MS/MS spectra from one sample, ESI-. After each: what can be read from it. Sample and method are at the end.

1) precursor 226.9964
{"msms": {"41.0054": 28,"57.0342": [12, "C3H5O-"],"59.0124": [36, "C2H3O2-"],"66.0032": 3,"71.0142": [33, "C3H3O2-"],"84.9923": [14, "C3HO3-"],"99.0099": [33, "C4H3O3-"],"112.9882": [100, "C4HO4-"],"142.9991": [9, "C5H3O5-"]}}
Which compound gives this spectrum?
Tentative composition C6H8ClO7-. Another ion of the same compound would help confirm this. Retention 2.5 min. CE 30.

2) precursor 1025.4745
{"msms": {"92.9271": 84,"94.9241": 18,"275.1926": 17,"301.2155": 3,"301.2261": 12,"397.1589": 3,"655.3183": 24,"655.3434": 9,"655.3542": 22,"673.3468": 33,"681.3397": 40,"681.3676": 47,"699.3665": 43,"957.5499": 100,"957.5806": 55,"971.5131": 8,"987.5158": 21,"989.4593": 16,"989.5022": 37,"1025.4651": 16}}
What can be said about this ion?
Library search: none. Formula: undetermined. Precursor loses HCl to 989.5022, 2 H2O to 989.4593. Retention 2.5 min. CE 30.

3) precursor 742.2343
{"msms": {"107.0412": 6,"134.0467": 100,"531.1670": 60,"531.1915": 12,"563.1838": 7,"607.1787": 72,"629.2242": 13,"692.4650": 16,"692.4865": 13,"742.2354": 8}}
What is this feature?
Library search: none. Tentative formulas, best first: C36H40NO16- (score 0.33, explains 78%). Retention 2.6 min. CE 30.

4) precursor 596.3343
{"msms": {"218.1028": [16, "C9H16NO5-"],"229.1927": 3,"283.2345": 4,"283.2458": 11,"327.2326": [72, "C22H31O2-"],"501.2846": 8,"546.3427": [100, "C31H48NO7-"]}}
What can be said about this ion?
Tentatively LDGCC 22:6, CCC=CCC=CCC=CCC=CCC=CCC=CCCC(=O)OCC(O)COC(OCC[N+](C)(C)C)C(=O)[O-] or a related isomer (C32H51NO7, [M+Cl]-). Retention 2.6 min. CE 30.

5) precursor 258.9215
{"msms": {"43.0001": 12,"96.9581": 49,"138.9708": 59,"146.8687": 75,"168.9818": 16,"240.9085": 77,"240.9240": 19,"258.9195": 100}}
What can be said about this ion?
Likely inorganic or metal-containing ion. This scan alone may not settle the call. Retention 2.6 min. CE 30.

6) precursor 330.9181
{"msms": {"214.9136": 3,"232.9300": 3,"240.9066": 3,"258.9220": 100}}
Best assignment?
Likely metal adduct ion. Retention 2.7 min. CE 30.

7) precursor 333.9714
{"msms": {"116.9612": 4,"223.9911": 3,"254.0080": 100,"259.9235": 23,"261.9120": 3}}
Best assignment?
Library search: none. Tentative formulas, best first: C10H9ClN3O4S2- (score 0.23, explains 92%). Retention 2.7 min. CE 30.

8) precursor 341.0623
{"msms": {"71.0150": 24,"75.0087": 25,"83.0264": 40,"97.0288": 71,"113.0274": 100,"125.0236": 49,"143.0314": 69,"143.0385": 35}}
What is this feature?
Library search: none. Tentative formulas, best first: C13H13N2O9- (score 0.63, explains 100%). Top candidate: [M-H]- of C13H14N2O9. Assuming C13H13N2O9-: fragment formulas: 125.0236 C6H5O3-, 97.0288 C5H5O2-, 83.0264 C3H3N2O-, 75.0087 C2H3O3-, 71.0150 C3H3O2-. Retention 2.7 min. CE 30.

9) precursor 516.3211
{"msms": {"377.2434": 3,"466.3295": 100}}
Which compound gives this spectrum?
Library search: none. Tentative formulas, best first: C23H52NO7P2- (score 0.45, explains 100%). Retention 2.7 min. CE 30.

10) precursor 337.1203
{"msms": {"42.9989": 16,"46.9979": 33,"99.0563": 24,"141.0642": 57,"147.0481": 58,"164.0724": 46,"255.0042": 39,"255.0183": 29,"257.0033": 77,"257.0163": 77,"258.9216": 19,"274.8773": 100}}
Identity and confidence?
Tentative composition C16H21N2O4S-. This scan alone may not settle the call. Much of the strong signal is not assigned to this ion. Retention 2.7 min. CE 30.

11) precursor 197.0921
{"msms": {"59.0141": [9, "C2H3O2-"],"61.9881": 100,"69.0369": 10,"70.0386": 58}}
Identity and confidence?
Tentative composition C9H13N2O3-. The spectrum may be mixed. Retention 2.7 min. CE 30.

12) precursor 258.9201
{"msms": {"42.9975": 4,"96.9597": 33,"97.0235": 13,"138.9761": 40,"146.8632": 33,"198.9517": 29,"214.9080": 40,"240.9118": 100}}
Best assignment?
Likely inorganic or metal-containing ion. This scan alone may not settle the call. Retention 2.7 min. CE 30.

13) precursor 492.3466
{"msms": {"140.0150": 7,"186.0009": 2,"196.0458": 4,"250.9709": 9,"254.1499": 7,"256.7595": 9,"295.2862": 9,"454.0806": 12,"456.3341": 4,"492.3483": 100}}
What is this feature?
The ion is C25H51NO6P-. This scan alone may not settle the call. Retention 2.7 min. CE 30.

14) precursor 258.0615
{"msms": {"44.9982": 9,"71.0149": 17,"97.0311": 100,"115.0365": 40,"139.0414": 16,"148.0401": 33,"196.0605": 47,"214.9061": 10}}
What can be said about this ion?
Tentative composition C10H12NO7-. The spectrum may be mixed. Retention 2.7 min. CE 30.

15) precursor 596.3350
{"msms": {"218.1036": [9, "C9H16NO5-"],"229.1956": 3,"236.1124": 3,"283.2420": [16, "C21H31-"],"327.2339": [87, "C22H31O2-"],"501.2726": 2,"501.2954": [4, "C27H46ClO6-"],"546.3455": [100, "C31H48NO7-"]}}
Which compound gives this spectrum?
Tentatively LDGCC 22:6, CCC=CCC=CCC=CCC=CCC=CCC=CCCC(=O)OCC(O)COC(OCC[N+](C)(C)C)C(=O)[O-] or a related isomer (C32H51NO7, [M+Cl]-). Retention 2.7 min. CE 30.

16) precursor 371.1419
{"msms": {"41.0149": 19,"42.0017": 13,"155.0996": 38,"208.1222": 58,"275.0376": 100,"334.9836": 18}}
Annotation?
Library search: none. Tentative formulas, best first: C20H20FN2O4- (score 0.13, explains 78%). Retention 2.7 min. CE 30.

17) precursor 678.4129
{"msms": {"218.0929": 3,"236.1055": 2,"365.3080": 3,"365.3172": [5, "C27H41-"],"365.3380": 3,"409.3077": 67,"583.3658": 16,"628.4240": [100, "C37H58NO7-"],"640.2192": 6}}
What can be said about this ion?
Tentatively CCC=CCC=CCC=CCC=CCC=CCC=CCC=CCCCCCC(=O)OCC(O)COC(OCC[N+](C)(C)C)C(=O)[O-] or a related isomer (C38H61NO7, [M+Cl]-). Retention 2.7 min. CE 30.

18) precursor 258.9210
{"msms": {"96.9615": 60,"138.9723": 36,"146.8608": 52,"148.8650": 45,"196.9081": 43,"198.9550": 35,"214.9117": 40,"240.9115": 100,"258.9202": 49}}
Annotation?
Likely inorganic or metal-containing ion. Retention 2.8 min. CE 30.

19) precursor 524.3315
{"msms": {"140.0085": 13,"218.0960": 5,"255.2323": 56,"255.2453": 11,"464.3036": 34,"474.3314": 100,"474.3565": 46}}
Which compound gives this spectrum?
Tentative composition C25H51NO8P-. Another ion of the same compound would help confirm this. The spectrum may be mixed. Retention 2.8 min. CE 30.

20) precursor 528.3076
{"msms": {"225.0049": 26,"289.1223": 16,"331.2621": [100, "C22H35O2-"],"331.2782": 17,"478.2379": 14}}
Annotation?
Likely the lipid LPE 22:4 (C27H48NO7P, [M-H]-). The spectrum may be mixed. Retention 2.8 min. CE 30.

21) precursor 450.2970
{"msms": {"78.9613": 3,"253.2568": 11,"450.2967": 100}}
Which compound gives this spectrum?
The ion is C22H45NO6P-. This scan alone may not settle the call. Retention 2.8 min. CE 30.

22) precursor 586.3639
{"msms": {"128.8933": 5,"140.9799": 3,"311.2935": [53, "C20H39O2-"],"505.3527": 7,"536.3680": 100,"536.3903": 41,"536.4093": 10}}
Annotation?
Tentative composition C28H58ClNO7P-. This scan alone may not settle the call. Retention 2.8 min. CE 30.

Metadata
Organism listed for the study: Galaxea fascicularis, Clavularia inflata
Acquired on: ABI Sciex 6600 TripleTOF
Sample metadata: method: HILIC, negative mode; treatment: control (27 °C); time: 72 h; material: whole coral holobiont; chromatography: HILIC; ACQUITY UPLC BEH Amide (100 x 2.1mm,1.7um)
Study: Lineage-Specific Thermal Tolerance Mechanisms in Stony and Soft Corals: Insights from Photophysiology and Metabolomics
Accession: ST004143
